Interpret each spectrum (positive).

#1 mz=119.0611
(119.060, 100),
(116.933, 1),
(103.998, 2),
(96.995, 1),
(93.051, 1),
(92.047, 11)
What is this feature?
Tentatively 7-Azaindole, c1cnc2[nH]ccc2c1 or a related isomer (C7H6N2, [M+H]+). Confidence 0.52. RT 0.5 min.
Chance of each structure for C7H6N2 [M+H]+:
- 7-Azaindole, c1cnc2[nH]ccc2c1 (0.47)
- not listed (0.53)
Annotated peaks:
- 92.047: C6H6N+ (HCN lost)
- 119.060: C7H7N2+ (precursor)

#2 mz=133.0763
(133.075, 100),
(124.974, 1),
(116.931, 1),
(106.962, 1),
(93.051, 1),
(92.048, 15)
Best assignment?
Ion formula C8H9N2+; adduct and structure open. This scan alone may not settle the call. Confidence 0.97. RT 0.8 min.
Annotated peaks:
- 92.048: C6H6N+ (C2H3N lost)
- 133.075: C8H9N2+ (precursor)

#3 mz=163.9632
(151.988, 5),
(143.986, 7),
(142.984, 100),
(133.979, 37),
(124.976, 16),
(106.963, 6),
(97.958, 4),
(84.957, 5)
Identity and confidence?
Reads as inorganic or metal-containing ion. Confidence 0.80. RT 0.9 min.

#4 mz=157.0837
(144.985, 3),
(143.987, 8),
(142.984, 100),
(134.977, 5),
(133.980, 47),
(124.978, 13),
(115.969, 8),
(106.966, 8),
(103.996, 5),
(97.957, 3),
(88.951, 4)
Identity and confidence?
Reads as inorganic or metal-containing ion. Confidence 0.80. RT 1.0 min.

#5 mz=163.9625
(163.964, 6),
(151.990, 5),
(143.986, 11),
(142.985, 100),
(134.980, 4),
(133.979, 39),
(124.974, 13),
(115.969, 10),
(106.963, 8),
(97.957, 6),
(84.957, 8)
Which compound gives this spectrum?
Reads as inorganic or metal-containing ion. Confidence 0.80. RT 1.6 min.

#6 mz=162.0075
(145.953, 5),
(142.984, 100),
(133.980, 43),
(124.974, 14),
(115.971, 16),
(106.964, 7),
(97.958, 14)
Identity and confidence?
Reads as inorganic or metal-containing ion. Confidence 0.80. RT 1.6 min.

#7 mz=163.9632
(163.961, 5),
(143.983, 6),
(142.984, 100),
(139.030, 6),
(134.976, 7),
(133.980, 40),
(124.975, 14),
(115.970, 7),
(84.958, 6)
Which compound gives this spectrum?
Reads as inorganic or metal-containing ion. Confidence 0.80. RT 2.0 min.

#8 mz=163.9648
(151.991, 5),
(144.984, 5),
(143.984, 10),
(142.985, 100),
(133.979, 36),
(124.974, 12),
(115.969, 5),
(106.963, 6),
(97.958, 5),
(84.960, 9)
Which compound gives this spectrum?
Reads as inorganic or metal-containing ion. Confidence 0.80. RT 2.2 min.

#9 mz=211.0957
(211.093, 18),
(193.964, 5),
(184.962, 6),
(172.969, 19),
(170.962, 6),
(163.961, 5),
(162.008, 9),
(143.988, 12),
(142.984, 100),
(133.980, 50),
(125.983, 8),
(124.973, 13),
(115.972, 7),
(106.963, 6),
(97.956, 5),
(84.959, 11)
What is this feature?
Reads as inorganic or metal-containing ion. Confidence 0.80. RT 2.5 min.

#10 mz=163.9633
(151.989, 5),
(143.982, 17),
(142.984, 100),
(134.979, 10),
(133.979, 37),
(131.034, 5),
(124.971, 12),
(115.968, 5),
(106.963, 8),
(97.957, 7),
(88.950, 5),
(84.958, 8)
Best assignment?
Reads as inorganic or metal-containing ion. Confidence 0.80. RT 2.6 min.

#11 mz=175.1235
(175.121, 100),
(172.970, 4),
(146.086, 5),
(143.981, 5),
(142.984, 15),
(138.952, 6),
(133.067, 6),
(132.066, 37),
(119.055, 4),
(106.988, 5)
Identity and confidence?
Best ion formula, uncertain: C11H15N2+. This scan alone may not settle the call. RT 2.7 min.

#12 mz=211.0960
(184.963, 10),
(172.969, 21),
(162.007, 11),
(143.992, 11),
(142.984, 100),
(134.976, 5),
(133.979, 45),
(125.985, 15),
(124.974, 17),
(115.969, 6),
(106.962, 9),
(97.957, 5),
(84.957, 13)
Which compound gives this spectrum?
Reads as inorganic or metal-containing ion. Confidence 0.80. RT 3.5 min.

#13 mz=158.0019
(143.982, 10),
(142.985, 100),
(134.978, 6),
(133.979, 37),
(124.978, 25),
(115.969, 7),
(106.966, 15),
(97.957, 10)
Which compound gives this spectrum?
Reads as inorganic or metal-containing ion. Confidence 0.80. RT 4.7 min.

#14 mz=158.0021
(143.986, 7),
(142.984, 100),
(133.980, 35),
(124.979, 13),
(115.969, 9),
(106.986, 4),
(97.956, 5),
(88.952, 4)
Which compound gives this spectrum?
Reads as inorganic or metal-containing ion. Confidence 0.80. RT 5.3 min.

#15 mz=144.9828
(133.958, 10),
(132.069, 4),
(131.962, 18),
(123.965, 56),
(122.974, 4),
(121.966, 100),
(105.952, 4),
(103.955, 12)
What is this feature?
Reads as inorganic or metal-containing ion. Confidence 0.80. RT 9.0 min.

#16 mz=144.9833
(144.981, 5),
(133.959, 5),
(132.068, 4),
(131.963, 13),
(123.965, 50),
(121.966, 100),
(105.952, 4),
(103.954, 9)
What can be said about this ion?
Reads as inorganic or metal-containing ion. Confidence 0.80. RT 9.5 min.

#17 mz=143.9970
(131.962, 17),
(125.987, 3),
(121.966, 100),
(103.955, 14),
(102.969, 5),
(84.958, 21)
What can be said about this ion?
Reads as inorganic or metal-containing ion. Confidence 0.80. RT 10.1 min.
